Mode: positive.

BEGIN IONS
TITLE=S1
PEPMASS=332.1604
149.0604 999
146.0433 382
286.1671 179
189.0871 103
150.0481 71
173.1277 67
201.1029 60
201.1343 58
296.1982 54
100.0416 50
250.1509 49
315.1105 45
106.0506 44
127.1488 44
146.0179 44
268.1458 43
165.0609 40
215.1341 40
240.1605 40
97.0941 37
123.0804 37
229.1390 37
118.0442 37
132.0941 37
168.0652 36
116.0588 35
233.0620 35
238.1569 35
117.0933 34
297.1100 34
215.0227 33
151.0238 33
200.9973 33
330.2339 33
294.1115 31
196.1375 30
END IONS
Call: Tentative composition C16H27ClNO4+. This spectrum alone may not be enough to confirm it. tR 136 s.
Assigned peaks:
127.1488: C9H19+
149.0604: C9H9O2+
201.1029: C11H18ClO+
268.1458: C15H23ClNO+

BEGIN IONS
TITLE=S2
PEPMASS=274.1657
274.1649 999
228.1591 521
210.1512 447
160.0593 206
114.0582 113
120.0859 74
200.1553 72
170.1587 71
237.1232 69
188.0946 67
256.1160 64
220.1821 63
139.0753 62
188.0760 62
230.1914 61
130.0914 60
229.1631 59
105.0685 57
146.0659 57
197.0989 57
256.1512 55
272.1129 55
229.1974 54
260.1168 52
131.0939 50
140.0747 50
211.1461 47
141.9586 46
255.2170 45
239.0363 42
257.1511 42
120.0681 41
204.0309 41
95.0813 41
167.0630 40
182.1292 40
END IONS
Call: Tentative composition C13H24NO5+. tR 137 s.
Assigned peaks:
105.0685: C8H9+
139.0753: C8H11O2+
160.0593: C6H10NO4+
210.1512: C12H20NO2+
228.1591: C12H22NO3+
256.1512: C13H22NO4+
274.1649: C13H24NO5+ precursor

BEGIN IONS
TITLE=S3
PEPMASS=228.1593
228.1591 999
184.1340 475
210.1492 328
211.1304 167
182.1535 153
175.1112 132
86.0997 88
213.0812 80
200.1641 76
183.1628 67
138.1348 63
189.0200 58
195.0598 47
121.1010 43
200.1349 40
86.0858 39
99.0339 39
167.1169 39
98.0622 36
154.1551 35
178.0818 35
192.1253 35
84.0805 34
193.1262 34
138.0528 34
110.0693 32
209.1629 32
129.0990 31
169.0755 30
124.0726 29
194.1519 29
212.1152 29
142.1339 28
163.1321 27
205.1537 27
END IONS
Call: Ion C12H22NO3+, likely [M+H]+ of C12H21NO3; structure open. tR 137 s.
Assigned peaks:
84.0805: C5H10N+
121.1010: C9H13+
163.1321: C8H19O3+
175.1112: C12H15O+
182.1535: C11H20NO+
184.1340: C10H18NO2+
200.1641: C11H22NO2+
210.1492: C12H20NO2+
211.1304: C12H19O3+
228.1591: C12H22NO3+ precursor

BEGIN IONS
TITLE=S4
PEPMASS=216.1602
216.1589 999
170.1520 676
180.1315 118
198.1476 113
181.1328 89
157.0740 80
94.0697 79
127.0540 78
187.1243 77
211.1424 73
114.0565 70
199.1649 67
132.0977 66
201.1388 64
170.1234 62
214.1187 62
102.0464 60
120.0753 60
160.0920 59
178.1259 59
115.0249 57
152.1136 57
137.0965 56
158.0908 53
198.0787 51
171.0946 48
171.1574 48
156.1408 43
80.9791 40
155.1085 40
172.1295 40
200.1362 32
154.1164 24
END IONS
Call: Ion C11H22NO3+, likely [M+H]+ of C11H21NO3; structure open. tR 140 s.
Assigned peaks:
114.0565: C5H8NO2+
137.0965: C9H13O+
170.1520: C10H20NO+
198.1476: C11H20NO2+
216.1589: C11H22NO3+ precursor

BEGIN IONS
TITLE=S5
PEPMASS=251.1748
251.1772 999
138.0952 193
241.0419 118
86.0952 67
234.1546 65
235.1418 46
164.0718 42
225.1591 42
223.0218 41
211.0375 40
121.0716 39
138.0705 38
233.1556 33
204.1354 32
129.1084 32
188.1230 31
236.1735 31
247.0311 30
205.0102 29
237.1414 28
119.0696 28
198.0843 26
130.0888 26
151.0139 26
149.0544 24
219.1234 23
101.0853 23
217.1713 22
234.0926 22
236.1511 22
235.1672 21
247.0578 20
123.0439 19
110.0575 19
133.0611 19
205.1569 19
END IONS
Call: By mass alone: 86.0952 C5H12N+. Formula: undetermined. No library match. tR 144 s.

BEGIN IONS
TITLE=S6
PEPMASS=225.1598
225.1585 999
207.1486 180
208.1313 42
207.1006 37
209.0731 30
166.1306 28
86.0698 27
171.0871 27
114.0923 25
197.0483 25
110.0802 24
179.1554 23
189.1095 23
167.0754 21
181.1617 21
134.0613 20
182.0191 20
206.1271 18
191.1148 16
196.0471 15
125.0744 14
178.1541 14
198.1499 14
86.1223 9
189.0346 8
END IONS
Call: Neutral losses: H2O to 207.1486, CH2O2 to 179.1554. Formula candidates: C12H21N2O2+ (score 0.84, explains 28%). Top candidate: [M+H]+ of C12H20N2O2. Under C12H21N2O2+: fragments: 208.1313 C12H18NO2+, 207.1486 C12H19N2O+, 198.1499 C11H20NO2+, 179.1554 C11H19N2+, 114.0923 C6H12NO+. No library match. tR 145 s.

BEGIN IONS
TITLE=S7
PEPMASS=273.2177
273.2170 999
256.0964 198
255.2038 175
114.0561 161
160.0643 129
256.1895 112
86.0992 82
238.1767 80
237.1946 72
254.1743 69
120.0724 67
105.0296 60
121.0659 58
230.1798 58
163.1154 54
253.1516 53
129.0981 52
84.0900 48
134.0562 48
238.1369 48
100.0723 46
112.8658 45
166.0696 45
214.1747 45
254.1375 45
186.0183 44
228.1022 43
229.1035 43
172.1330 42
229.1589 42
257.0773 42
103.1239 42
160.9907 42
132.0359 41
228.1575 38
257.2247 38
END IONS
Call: By mass alone: 114.0561 C5H8NO2+, 103.1239 C5H15N2+. Formula: undetermined. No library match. tR 147 s.

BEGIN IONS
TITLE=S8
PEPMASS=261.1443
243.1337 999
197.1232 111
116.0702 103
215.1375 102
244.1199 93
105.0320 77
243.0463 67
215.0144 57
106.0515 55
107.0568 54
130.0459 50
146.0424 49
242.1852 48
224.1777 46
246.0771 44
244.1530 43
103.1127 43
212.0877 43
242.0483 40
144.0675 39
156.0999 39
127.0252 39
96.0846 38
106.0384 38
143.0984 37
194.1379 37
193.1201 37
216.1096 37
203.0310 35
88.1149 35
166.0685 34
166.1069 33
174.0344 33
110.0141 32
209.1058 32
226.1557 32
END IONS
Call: Neutral losses: H2O to 243.1337, CH2O2 to 215.1375. Formula candidates: C11H21N2O5+ (score 0.92, explains 51%). Top candidate: [M+H]+ of C11H20N2O5. Under C11H21N2O5+: main product ions: 244.1199 C11H18NO5+, 243.1337 C11H19N2O4+, 215.1375 C10H19N2O3+, 116.0702 C5H10NO2+, 106.0515 C3H8NO3+, 105.0320 C7H5O+, 103.1127 C6H15O+. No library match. tR 147 s.

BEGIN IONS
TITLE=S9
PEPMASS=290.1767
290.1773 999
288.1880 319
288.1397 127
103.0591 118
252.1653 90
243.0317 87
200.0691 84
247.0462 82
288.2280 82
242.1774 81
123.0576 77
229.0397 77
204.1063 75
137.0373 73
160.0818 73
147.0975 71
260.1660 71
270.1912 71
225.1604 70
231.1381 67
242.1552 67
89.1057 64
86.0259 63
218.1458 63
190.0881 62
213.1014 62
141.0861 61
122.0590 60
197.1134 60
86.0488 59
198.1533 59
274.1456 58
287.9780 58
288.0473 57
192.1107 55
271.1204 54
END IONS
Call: Neutral losses: CH2O to 260.1660. By mass alone: 89.1057 C4H13N2+. Formula: undetermined. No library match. tR 148 s.

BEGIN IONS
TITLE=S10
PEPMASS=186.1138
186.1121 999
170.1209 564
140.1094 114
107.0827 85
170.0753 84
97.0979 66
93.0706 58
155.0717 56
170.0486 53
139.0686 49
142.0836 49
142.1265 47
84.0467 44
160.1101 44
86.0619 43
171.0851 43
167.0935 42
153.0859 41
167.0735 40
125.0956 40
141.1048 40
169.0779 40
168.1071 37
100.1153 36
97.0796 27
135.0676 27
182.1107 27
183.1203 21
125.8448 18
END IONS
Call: Tentative composition C9H16NO3+. This ion alone may not settle the call. tR 150 s.

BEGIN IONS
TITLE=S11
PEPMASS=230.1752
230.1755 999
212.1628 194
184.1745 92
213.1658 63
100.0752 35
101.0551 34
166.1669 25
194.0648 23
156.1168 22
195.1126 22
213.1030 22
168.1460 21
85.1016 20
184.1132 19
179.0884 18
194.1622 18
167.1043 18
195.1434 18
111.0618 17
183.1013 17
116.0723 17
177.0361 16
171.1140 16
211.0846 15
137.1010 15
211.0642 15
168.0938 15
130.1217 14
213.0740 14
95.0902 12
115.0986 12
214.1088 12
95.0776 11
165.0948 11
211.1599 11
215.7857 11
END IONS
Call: Ion formula C12H24NO3+; adduct and structure open. tR 151 s.

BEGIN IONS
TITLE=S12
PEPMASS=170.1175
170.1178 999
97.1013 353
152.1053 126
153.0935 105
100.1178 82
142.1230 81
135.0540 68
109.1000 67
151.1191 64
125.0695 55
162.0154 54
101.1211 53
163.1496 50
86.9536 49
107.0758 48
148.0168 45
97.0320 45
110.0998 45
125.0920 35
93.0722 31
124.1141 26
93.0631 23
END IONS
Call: Ion C9H16NO2+, likely [M+H]+ of C9H15NO2; structure open. tR 151 s.

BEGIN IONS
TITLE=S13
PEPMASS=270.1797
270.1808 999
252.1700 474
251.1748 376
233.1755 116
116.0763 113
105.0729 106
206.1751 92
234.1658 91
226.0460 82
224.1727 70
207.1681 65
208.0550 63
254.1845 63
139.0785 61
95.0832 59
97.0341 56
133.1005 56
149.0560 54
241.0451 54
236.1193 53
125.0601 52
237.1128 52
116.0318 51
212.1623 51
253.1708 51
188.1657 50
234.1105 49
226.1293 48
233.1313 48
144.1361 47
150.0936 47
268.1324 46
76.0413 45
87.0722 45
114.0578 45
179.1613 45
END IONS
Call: Neutral losses: H2O to 252.1700, CH2O2 to 224.1727. Formula: undetermined. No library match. tR 151 s.

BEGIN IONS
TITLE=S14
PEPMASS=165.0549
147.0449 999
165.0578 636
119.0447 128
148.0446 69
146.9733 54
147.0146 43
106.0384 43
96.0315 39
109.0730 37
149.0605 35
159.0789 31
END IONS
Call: Neutral losses: H2O to 147.0449. Formula candidates: C9H9O3+ (score 0.86, explains 34%). Top candidate: [M+H]+ of C9H8O3. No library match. tR 154 s.

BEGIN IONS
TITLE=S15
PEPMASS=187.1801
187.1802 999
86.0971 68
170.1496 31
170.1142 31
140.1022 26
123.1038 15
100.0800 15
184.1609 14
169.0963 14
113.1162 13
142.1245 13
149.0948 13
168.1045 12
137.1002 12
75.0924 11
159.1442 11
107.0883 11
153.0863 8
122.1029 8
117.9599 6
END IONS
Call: Tentative composition C10H23N2O+. tR 154 s.

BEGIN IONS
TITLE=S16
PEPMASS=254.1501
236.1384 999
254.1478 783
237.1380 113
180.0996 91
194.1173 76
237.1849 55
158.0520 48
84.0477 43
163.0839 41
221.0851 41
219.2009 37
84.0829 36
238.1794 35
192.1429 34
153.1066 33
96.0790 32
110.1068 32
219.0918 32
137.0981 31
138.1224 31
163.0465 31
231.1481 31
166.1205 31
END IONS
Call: Neutral losses: H2O to 236.1384. Formula candidates: C12H20N3O3+ (score 0.27, explains 29%). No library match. tR 155 s.

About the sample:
Source given for the study: environmental samples
Acquired on: maXis
Method: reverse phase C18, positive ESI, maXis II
Setting: semi-arid steppe facility
Treatment: cadaver decomposition
Material: soil swab near human cadaver
Dataset: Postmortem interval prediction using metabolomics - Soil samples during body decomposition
